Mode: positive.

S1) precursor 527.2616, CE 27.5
55.055/64 C4H7+
67.055/104 C5H7+
69.071/45 C5H9+
79.055/57 C6H7+
81.071/105 C6H9+
91.055/49 C7H7+
93.070/85 C7H9+
95.086/93 C7H11+
105.070/75 C8H9+
107.086/72 C8H11+
119.086/80 C9H11+
121.101/87 C9H13+
133.101/64 C10H13+
145.102/67 C11H13+
147.117/43 C11H15+
159.116/63 C12H15+
161.133/46 C12H17+
527.263/1000 precursor
-> Best ion formula, uncertain: C28H40NaO8+. (p = 0.51).

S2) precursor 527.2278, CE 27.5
55.055/42 C4H7+
67.055/95 C5H7+
79.055/50 C6H7+
81.071/77 C6H9+
91.055/52 C7H7+
93.071/71 C7H9+
95.086/54 C7H11+
105.070/46 C8H9+
107.086/44 C8H11+
109.101/52 C8H13+
111.045/41 C6H7O2+
121.102/48 C9H13+
123.044/285 C7H7O2+
139.039/1000 C7H7O3+
151.039/160 C8H7O3+
237.148/165 C14H21O3+
375.180/276 C21H27O6+ loss of C8H8O3
483.344/87
-> Likely formula C29H34O9 ([M+H]+, ion C29H35O9+). (p = 0.84).

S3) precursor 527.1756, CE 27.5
81.034/41 C5H5O+
125.060/70 C7H9O2+
140.047/53
153.018/54 C7H5O4+
153.054/60 C8H9O3+
171.065/87 C8H11O4+
181.049/1000 C9H9O4+
185.081/84 C9H13O4+
199.060/67 C9H11O5+
325.092/45 C15H17O8+
-> Tentatively COc1cc(C(=O)OCC2OC(Oc3cc(OC)c(OC)c(OC)c3)C(O)C(O)C2O)cc(OC)c1O or a related isomer (C24H30O13, [M+H]+). Class: Tannins. (p = 0.53).
Structure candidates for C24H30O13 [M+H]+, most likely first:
- 0.12 COc1cc(C(=O)OCC2OC(Oc3cc(OC)c(OC)c(OC)c3)C(O)C(O)C2O)cc(OC)c1O
- 0.04 COc1cc(OC)c(OC2OC(COC(=O)c3cc(OC)c(O)c(OC)c3)C(O)C(O)C2O)c(OC)c1 (in silico)
- 0.84 something else

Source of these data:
Species named by the depositors: Callistemon rigidus
Acquired on: Q Exactive
Dataset: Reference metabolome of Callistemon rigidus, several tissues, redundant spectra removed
